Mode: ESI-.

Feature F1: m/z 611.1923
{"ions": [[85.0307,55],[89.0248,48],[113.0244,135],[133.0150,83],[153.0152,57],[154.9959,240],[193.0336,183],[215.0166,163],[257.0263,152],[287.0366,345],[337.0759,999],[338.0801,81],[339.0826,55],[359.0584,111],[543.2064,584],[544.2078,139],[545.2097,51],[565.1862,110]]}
Best ion formula, uncertain: C23H35N2O17-. Confidence 0.57. RT = 6.7 min Energy setting: 15.
Annotated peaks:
85.0307 = C4H5O2-
89.0248 = C3H5O3-
113.0244 = C5H5O3-
133.0150 = C4H5O5-
153.0152 = C2H5N2O6-
215.0166 = C3H7N2O9-
359.0584 = C9H15N2O13-
565.1862 = C22H33N2O15- loss of CH2O2

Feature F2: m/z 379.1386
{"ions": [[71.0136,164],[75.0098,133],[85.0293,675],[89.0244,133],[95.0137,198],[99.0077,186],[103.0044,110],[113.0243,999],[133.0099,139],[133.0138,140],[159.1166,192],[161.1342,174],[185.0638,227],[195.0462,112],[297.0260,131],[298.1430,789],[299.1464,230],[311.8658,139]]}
Best ion formula, uncertain: C19H23O8-. Confidence 0.83. RT = 7.0 min Energy setting: 15.
Annotated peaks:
71.0136 = C3H3O2-
75.0098 = C2H3O3-
85.0293 = C4H5O2-
89.0244 = C3H5O3-
95.0137 = C5H3O2-
99.0077 = C4H3O3-
103.0044 = C3H3O4-
113.0243 = C5H5O3-
133.0138 = C4H5O5-
161.1342 = C12H17-
195.0462 = C13H7O2-

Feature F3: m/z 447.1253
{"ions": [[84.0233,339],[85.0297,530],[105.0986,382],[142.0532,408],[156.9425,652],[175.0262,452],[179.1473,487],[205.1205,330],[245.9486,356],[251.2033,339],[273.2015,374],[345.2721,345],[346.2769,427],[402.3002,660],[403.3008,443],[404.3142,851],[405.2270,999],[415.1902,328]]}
No confident match or formula. RT = 7.1 min Energy setting: 15.

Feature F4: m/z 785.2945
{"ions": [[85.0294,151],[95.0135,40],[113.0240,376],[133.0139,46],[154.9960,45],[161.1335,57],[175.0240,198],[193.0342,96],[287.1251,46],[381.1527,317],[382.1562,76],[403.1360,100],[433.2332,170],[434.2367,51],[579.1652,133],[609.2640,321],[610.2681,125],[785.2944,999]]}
Mass differences fit C6H8O6 to 609.2640. RT = 7.2 min Energy setting: 15.

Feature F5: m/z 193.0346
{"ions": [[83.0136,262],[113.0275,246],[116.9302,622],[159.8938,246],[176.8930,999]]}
Best ion formula, uncertain: C6H9O7-. Much of the strong signal is not assigned to this ion. RT = 7.2 min Energy setting: 15.

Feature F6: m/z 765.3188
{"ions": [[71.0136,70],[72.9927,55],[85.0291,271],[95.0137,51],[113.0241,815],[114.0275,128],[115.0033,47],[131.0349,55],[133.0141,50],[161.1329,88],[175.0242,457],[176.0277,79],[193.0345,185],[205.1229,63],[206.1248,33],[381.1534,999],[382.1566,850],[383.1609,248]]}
Possibly a dimer of the ion at 382.1566. RT = 7.2 min Energy setting: 15.

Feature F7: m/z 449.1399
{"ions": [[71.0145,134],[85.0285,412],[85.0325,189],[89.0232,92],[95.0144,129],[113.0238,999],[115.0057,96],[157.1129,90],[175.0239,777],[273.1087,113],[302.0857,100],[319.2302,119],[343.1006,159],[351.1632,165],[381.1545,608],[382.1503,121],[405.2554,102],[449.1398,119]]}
Ion C20H26NaO10-, likely [M-H+HCOONa]- of C19H26O8; structure open. Another ion of the same compound would help confirm this. Confidence 0.72. RT = 7.3 min Energy setting: 15.
Annotated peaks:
71.0145 = C3H3O2-
89.0232 = C3H5O3-
95.0144 = C5H3O2-
113.0238 = C5H5O3-
273.1087 = C14H18NaO4-
343.1006 = C13H20NaO9-
449.1398 = C20H26NaO10- precursor

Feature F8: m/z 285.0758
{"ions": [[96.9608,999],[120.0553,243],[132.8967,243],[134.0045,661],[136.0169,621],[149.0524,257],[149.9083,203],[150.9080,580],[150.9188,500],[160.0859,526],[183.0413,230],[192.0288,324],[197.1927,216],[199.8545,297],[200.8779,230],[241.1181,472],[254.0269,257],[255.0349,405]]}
The ion is C16H13O5-. A better scan would help confirm this. Much of the strong signal is not assigned to this ion. RT = 7.5 min Energy setting: 15.

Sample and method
Instrument: Waters SYNAPT G2-S
